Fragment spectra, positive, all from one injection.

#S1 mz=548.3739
mz = 184.073; relInt = 100; id = C5H15NO4P+
mz = 548.373; relInt = 94; id = precursor
mz = 104.107; relInt = 32; id = C5H14NO+
mz = 185.079; relInt = 14
mz = 546.289; relInt = 11
mz = 339.291; relInt = 10
mz = 308.091; relInt = 9
mz = 502.246; relInt = 7
mz = 380.914; relInt = 6
mz = 310.141; relInt = 6; id = C12H25NO6P+
mz = 365.301; relInt = 6; id = C23H41O3+
mz = 531.518; relInt = 5
mz = 412.147; relInt = 5
mz = 487.004; relInt = 5
ID: Tentative composition C28H55NO7P+. Likely class: Glycerophospholipids. Elutes at 5.0 min.

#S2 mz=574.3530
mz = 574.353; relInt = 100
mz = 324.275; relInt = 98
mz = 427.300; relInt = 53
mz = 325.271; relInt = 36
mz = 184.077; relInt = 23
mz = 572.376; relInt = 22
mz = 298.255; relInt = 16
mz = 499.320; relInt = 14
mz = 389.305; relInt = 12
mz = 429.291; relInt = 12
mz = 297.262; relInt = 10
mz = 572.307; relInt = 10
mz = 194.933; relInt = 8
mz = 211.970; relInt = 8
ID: Neutral losses: C2H5NO2 to 499.320. No confident formula. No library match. Elutes at 5.0 min.

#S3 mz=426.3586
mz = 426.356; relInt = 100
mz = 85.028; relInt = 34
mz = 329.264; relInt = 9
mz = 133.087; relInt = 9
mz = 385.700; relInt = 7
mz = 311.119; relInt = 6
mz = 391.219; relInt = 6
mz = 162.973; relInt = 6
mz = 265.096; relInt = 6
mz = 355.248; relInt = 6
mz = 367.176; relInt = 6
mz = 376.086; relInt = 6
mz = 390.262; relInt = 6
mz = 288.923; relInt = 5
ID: The ion is C25H48NO4+. This scan alone may not settle the call. Elutes at 5.0 min.

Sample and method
Organism or sample type: Mus musculus
Instrument: Bruker impact HD (Q-TOF)
Time: embryonic day 15.5
Dataset: Maternal and fetal metabolites during MIA (mosue) E15.5
Keywords: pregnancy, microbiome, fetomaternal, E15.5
